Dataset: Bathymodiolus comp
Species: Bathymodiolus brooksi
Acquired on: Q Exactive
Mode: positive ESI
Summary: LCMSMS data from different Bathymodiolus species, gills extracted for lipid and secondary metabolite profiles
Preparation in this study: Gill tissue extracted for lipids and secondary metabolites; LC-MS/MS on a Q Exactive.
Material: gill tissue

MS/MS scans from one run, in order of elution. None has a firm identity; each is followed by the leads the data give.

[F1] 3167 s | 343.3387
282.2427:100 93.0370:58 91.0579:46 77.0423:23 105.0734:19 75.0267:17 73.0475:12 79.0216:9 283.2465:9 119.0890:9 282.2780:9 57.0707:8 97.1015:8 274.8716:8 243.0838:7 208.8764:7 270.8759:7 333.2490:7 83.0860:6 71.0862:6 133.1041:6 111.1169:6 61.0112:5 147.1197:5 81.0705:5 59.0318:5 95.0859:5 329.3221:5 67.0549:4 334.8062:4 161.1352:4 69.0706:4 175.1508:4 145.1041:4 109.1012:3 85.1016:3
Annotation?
Low-mass fragments fit 111.1169 C8H15+, 97.1015 C7H13+, 83.0860 C6H11+, 81.0705 C6H9+, 71.0862 C5H11+.

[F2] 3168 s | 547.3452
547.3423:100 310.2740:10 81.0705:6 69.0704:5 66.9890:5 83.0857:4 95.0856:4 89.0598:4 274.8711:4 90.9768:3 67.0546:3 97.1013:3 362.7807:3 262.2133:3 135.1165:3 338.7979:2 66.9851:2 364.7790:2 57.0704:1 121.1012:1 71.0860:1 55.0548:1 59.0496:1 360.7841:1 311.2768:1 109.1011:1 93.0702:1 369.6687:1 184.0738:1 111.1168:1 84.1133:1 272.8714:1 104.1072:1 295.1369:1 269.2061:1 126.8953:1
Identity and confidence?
Low-mass fragments fit 121.1012 C9H13+, 111.1168 C8H15+, 109.1011 C8H13+, 104.1072 C5H14NO+, 97.1013 C7H13+, 95.0856 C7H11+, 93.0702 C7H9+, 89.0598 C4H9O2+, 83.0857 C6H11+, 81.0705 C6H9+, 71.0860 C5H11+, 69.0704 C5H9+, 67.0546 C5H7+, 59.0496 C3H7O+, 57.0704 C4H9+, 55.0548 C4H7+.

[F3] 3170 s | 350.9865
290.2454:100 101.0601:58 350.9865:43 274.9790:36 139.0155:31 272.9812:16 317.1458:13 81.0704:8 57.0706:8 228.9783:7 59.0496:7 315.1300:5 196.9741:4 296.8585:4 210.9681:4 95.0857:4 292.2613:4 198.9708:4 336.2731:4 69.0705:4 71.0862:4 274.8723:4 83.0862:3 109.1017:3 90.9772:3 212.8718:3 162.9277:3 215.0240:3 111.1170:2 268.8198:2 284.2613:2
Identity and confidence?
Ion formula probably C9H18Cl3NaO4P+. The selected precursor is its M+2 isotope peak.

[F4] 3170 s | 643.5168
500.4825:100[C34H62NO+ loss of C2H10NO4P] 262.2526:53 518.4940:26[C34H64NO2+ loss of C2H8NO3P] 280.2626:18 501.4848:14 95.0858:10[C7H11+] 67.0549:7[C5H7+] 109.1015:7[C8H13+] 59.0499:7[C3H7O+] 81.0704:6[C6H9+] 519.4949:5 83.0860:4[C6H11+] 263.2563:4 93.0703:4[C7H9+] 123.1169:4 89.0602:2 256.2641:2
What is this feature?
[M+H]+ of C36H71N2O5P; a weak lead is CCCCCCCCCC=CCCC=CC(O)C(COP(=O)(O)CCN)NC(=O)CCCCCCCCCCCCCCC or something close to it. Likely class: Sphingolipids.
Structure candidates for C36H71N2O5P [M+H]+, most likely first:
  CCCCCCCCCC=CCCC=CC(O)C(COP(=O)(O)CCN)NC(=O)CCCCCCCCCCCCCCC 0.38
  other 0.62

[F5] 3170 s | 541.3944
59.0499:100[C3H7O+] 117.0911:24[C6H13O2+] 101.0600:23[C5H9O2+] 477.3076:19 90.9768:14 89.0602:13[C4H9O2+] 57.0343:8[C3H5O+] 133.0866:3 109.1015:3 366.7770:3 81.0704:3 342.7969:3 274.9542:3 115.0759:3 146.0058:2 340.7975:2
Best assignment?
Tentatively PPG (9), CC(O)COC(C)COC(C)COC(C)COC(C)COC(C)COC(C)COC(C)COC(C)CO (C27H56O10, [M+H]+). Likely class: Organooxygen compounds.
Structure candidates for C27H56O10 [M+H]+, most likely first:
  PPG (9), CC(O)COC(C)COC(C)COC(C)COC(C)COC(C)COC(C)COC(C)COC(C)CO 0.62
  other 0.38

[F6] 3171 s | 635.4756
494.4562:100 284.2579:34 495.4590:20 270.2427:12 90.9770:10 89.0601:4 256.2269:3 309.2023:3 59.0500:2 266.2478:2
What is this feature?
Ion formula probably C33H68N2O7P+.

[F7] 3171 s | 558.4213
59.0500:100[C3H7O+] 117.0909:26[C6H13O2+] 175.1318:7 57.0342:5[C3H5O+] 89.0601:4[C4H9O2+] 364.7837:4 546.1649:3 237.1317:3 79.0544:3 362.7823:3 405.0276:2 429.6998:2 57.0705:2 281.0290:2 340.8004:2 90.9771:2 250.8779:2
Best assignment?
Tentatively PPG (9), CC(O)COC(C)COC(C)COC(C)COC(C)COC(C)COC(C)COC(C)COC(C)CO (C27H56O10, [M+NH4]+). Likely class: Organooxygen compounds.
Structure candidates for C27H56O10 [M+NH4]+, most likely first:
  PPG (9), CC(O)COC(C)COC(C)COC(C)COC(C)COC(C)COC(C)COC(C)COC(C)CO 0.57
  other 0.43

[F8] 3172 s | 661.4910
520.4725:100[C33H62NO3+ loss of C2H8NO4P] 284.2582:32 521.4758:15 310.2737:9 282.2426:6[C17H32NO2+] 311.2540:2
What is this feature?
C35H70N2O7P+; most likely C35H69N2O7P as [M+H]+. No structure assigned.

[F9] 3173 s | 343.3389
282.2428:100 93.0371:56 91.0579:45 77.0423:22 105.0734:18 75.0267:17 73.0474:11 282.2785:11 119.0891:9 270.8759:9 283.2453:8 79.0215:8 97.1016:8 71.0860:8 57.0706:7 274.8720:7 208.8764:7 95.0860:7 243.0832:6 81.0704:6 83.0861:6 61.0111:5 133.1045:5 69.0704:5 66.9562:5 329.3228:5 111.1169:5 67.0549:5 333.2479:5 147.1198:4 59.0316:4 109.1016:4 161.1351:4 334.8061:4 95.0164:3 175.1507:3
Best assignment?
Low-mass fragments fit 97.1016 C7H13+, 95.0860 C7H11+, 83.0861 C6H11+, 81.0704 C6H9+, 71.0860 C5H11+, 69.0704 C5H9+.

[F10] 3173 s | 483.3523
59.0499:100[C3H7O+] 117.0911:22[C6H13O2+] 101.0601:21[C5H9O2+] 90.9769:8 89.0604:7[C4H9O2+] 57.0343:7[C3H5O+] 133.0859:6[C6H13O3+] 86.0969:6 284.2591:5 81.0704:4 115.0755:4 360.7836:3 57.0706:2
What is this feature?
[M+H]+ of C24H50O9; probably PPG (8), CC(O)COC(C)COC(C)COC(C)COC(C)COC(C)COC(C)COC(C)CO or a near isomer. Likely class: Organooxygen compounds.
Structure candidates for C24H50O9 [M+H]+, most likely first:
  PPG (8), CC(O)COC(C)COC(C)COC(C)COC(C)COC(C)COC(C)COC(C)CO 0.12
  CC(O)COC(C)COC(C)COC(C)COCC(C)OCC(C)OCC(C)OCC(C)O 0.08
  other 0.80

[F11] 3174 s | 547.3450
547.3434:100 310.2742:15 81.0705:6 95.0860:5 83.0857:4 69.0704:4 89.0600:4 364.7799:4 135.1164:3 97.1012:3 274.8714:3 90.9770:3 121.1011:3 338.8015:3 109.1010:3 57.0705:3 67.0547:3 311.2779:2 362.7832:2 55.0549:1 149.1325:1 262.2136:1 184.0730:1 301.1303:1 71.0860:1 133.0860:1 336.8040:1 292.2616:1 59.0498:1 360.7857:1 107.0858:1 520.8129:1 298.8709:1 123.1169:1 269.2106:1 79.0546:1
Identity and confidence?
Low-mass fragments fit 149.1325 C11H17+, 133.0860 C6H13O3+, 121.1011 C9H13+, 109.1010 C8H13+, 107.0858 C8H11+, 97.1012 C7H13+, 95.0860 C7H11+, 89.0600 C4H9O2+, 83.0857 C6H11+, 81.0705 C6H9+, 71.0860 C5H11+, 69.0704 C5H9+, 67.0547 C5H7+, 59.0498 C3H7O+, 57.0705 C4H9+, 55.0549 C4H7+.

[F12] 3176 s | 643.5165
500.4824:100[C34H62NO+ loss of C2H10NO4P] 262.2528:56[C18H32N+] 518.4929:28[C34H64NO2+ loss of C2H8NO3P] 280.2634:24[C18H34NO+] 501.4848:14 95.0859:9[C7H11+] 81.0705:9[C6H9+] 67.0550:8[C5H7+] 109.1014:6[C8H13+] 59.0499:5[C3H7O+] 69.0705:5[C5H9+] 57.0705:5[C4H9+] 519.4973:5 256.2635:5[C16H34NO+] 83.0859:5[C6H11+] 90.9771:5 245.2277:4 121.1014:3 91.0547:2 123.1168:2 101.0600:2 89.0602:2 93.0703:2 97.1015:2
Annotation?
[M+H]+ of C36H71N2O5P; a weak lead is CCCCCCCCCC=CCCC=CC(O)C(COP(=O)(O)CCN)NC(=O)CCCCCCCCCCCCCCC or something close to it. Likely class: Sphingolipids.
Structure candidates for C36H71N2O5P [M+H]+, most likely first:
  CCCCCCCCCC=CCCC=CC(O)C(COP(=O)(O)CCN)NC(=O)CCCCCCCCCCCCCCC 0.38
  other 0.62

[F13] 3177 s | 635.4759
494.4566:100[C31H60NO3+ loss of C2H8NO4P] 284.2577:27 270.2426:14[C16H32NO2+] 495.4627:13 90.9772:7 89.0601:6 256.2261:2 364.7803:2 366.7779:2 309.2049:2 493.4328:2 57.0706:2 184.0741:2
Identity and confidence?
Probably PE O-28:2, C33H64NO7P, as [M+NH4]+. This ion alone may not settle the call.

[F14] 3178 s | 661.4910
520.4723:100[C33H62NO3+ loss of C2H8NO4P] 284.2581:33 521.4752:13 310.2738:9 282.2424:8
What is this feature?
C35H70N2O7P+; most likely C35H69N2O7P as [M+H]+. No structure assigned.

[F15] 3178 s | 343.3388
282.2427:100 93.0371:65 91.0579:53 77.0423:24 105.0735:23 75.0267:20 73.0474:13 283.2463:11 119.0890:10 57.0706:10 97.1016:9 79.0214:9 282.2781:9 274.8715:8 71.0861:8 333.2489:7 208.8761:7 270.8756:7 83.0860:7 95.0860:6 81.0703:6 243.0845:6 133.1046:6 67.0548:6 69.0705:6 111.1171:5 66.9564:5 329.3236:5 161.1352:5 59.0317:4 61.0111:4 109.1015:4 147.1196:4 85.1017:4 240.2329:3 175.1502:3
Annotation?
Low-mass fragments fit 111.1171 C8H15+, 97.1016 C7H13+, 95.0860 C7H11+, 83.0860 C6H11+, 81.0703 C6H9+, 71.0861 C5H11+, 69.0705 C5H9+, 67.0548 C5H7+.

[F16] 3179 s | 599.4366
59.0499:100[C3H7O+] 101.0602:30[C5H9O2+] 90.9772:19 117.0913:17[C6H13O2+] 453.6745:8 57.0343:7[C3H5O+] 57.0707:5[C4H9+] 89.0605:5[C4H9O2+] 372.1864:5 71.0861:5[C5H11+] 428.2645:4 139.0156:4 80.9483:4 362.7849:4 471.6912:4 525.2957:4 95.0861:4 465.0234:4 128.9919:4 401.2279:4 315.1269:3 462.6895:3 139.1433:3 170.7982:3
What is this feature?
[M+H]+ of C30H62O11; a weak lead is CC(O)COC(C)COC(C)COC(C)COC(C)COCC(C)OCC(C)OCC(C)OCC(C)OCC(C)O or something close to it. Likely class: Organooxygen compounds.
Structure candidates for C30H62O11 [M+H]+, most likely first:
  PPG (10), CC(O)COC(C)COC(C)COC(C)COC(C)COC(C)COC(C)COC(C)COC(C)COC(C)CO 0.30
  CC(O)COC(C)COC(C)COC(C)COC(C)COCC(C)OCC(C)OCC(C)OCC(C)OCC(C)O 0.13
  other 0.57
